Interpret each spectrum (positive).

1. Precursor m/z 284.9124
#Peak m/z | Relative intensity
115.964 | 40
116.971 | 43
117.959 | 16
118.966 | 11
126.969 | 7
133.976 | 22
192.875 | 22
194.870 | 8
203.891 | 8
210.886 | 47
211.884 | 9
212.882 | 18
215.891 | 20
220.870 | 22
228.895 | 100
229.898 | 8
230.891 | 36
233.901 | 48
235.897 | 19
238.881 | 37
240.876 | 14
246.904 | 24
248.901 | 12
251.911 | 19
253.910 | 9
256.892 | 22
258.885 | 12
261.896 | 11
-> Likely inorganic or metal-containing ion. (p = 0.80). RT 11.0 min.

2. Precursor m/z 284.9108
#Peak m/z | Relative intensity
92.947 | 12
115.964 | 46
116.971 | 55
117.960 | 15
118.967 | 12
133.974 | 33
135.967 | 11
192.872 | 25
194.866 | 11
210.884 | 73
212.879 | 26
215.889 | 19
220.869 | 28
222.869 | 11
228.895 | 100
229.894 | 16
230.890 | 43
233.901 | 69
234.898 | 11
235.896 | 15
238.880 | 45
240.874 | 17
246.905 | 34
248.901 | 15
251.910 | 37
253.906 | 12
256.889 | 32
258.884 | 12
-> Likely inorganic or metal-containing ion. (p = 0.80). RT 12.0 min.

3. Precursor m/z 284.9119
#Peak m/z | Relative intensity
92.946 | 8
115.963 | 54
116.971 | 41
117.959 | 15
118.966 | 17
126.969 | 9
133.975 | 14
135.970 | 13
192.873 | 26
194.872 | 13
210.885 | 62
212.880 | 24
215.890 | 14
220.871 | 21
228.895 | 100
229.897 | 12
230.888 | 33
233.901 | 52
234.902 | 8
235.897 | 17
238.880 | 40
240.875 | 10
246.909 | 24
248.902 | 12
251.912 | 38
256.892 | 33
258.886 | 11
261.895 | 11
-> Likely inorganic or metal-containing ion. (p = 0.80). RT 11.5 min.

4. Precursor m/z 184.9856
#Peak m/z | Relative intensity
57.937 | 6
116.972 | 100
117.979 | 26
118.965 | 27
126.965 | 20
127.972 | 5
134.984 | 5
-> Likely inorganic or metal-containing ion. (p = 0.80). RT 11.6 min.

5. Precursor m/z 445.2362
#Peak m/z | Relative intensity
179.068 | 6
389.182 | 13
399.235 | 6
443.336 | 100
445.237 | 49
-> Tentative composition C20H39NaO7P+. This scan alone may not settle the call. Much of the strong signal is not assigned to this ion. RT 11.8 min.

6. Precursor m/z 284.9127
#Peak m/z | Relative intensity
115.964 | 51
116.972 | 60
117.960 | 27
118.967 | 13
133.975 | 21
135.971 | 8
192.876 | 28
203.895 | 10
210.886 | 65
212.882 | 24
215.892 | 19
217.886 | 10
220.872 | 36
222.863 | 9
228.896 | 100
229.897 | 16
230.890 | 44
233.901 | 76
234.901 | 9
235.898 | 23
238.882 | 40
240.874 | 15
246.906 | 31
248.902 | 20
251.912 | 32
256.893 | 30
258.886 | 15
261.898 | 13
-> Likely inorganic or metal-containing ion. (p = 0.80). RT 10.4 min.

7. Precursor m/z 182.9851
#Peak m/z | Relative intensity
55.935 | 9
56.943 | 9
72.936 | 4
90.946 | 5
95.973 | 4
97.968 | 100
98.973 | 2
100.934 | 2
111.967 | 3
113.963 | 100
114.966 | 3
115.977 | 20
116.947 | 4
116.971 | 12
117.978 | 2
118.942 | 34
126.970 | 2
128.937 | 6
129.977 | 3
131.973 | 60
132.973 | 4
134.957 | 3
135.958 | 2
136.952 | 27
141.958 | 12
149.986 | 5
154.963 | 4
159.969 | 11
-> Likely inorganic or metal-containing ion. (p = 0.80). RT 12.4 min.

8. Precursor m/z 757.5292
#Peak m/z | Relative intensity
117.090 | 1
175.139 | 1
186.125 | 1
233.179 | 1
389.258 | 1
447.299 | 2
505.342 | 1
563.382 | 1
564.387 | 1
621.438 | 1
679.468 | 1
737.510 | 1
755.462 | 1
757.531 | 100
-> Tentative composition C42H75N2NaO6P+. This ion alone may not settle the call. (p = 0.86). RT 9.4 min.
Peaks: 117.090: C6H13O2+; 186.125: C11H17NNa+; 757.531: C42H75N2NaO6P+ precursor

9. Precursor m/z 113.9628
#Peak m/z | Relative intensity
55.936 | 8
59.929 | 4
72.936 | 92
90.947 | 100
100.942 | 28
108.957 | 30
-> Likely inorganic or metal-containing ion. (p = 0.80). RT 12.4 min.

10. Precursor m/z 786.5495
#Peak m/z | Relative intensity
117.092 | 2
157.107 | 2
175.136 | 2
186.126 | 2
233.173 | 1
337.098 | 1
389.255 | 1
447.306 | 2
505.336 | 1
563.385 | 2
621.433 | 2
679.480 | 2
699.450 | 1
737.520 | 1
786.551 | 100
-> Tentatively the lipid PC O-36:6 (C44H78NO7P, [M+Na]+). This ion alone may not settle the call. (p = 0.54). RT 9.5 min.
Peaks: 117.092: C6H13O2+; 233.173: C12H25O4+; 786.551: C44H78NNaO7P+ precursor

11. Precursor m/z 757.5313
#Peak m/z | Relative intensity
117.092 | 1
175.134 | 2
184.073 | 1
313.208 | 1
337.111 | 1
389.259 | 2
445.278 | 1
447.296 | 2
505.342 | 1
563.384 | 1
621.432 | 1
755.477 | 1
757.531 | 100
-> Tentative composition C42H75N2NaO6P+. This ion alone may not settle the call. (p = 0.72). RT 9.4 min.
Peaks: 117.092: C6H13O2+; 175.134: C9H19O3+; 757.531: C42H75N2NaO6P+ precursor

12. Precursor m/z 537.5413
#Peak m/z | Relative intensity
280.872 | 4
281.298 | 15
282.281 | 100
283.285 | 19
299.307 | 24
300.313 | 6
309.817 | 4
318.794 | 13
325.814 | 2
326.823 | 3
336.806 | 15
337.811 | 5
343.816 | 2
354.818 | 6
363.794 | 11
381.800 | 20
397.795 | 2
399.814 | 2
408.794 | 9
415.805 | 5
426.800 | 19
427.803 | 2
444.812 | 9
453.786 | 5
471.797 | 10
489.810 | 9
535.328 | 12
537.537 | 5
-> [M+H]+ of C34H68N2O2; a weak lead is N-[2-(hexadecanoylamino)ethyl]hexadecanamide, CCCCCCCCCCCCCCCC(=O)NCCNC(=O)CCCCCCCCCCCCCCC or something close to it. Class: Fatty Acyls. (p = 0.65). RT 11.3 min.
Peaks: 281.298: C18H37N2+; 282.281: C18H36NO+; 299.307: C18H39N2O+; 537.537: C34H69N2O2+ precursor
Chance of each structure for C34H68N2O2 [M+H]+: N-[2-(hexadecanoylamino)ethyl]hexadecanamide, CCCCCCCCCCCCCCCC(=O)NCCNC(=O)CCCCCCCCCCCCCCC, p=65%; not listed, p=35%

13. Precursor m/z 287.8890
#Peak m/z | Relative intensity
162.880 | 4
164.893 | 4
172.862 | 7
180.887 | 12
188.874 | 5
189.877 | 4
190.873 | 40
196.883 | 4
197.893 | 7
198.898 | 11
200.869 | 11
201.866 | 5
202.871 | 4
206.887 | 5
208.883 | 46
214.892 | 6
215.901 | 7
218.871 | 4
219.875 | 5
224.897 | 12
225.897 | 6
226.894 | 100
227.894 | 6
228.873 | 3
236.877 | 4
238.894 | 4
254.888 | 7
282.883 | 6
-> Likely inorganic or metal-containing ion. (p = 0.80). RT 12.4 min.

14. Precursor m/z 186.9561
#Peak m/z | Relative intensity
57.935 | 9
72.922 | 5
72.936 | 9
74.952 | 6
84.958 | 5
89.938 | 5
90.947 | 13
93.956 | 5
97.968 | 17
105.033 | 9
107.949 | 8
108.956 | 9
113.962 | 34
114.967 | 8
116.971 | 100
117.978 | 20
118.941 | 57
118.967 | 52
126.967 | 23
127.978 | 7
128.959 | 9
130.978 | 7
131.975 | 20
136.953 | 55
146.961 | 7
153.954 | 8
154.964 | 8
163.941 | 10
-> Likely inorganic or metal-containing ion. (p = 0.80). RT 12.5 min.

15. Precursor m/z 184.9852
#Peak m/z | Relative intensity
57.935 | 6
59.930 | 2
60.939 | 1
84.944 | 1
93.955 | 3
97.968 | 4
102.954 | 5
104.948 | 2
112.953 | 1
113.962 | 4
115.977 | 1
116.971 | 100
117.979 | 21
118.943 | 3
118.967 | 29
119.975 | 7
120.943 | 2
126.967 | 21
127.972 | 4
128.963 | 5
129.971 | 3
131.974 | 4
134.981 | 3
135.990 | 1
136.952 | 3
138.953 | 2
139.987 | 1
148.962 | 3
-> Likely inorganic or metal-containing ion. (p = 0.80). RT 12.2 min.

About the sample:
Sample origin: Homo sapiens
Instrument: maXis
Preparation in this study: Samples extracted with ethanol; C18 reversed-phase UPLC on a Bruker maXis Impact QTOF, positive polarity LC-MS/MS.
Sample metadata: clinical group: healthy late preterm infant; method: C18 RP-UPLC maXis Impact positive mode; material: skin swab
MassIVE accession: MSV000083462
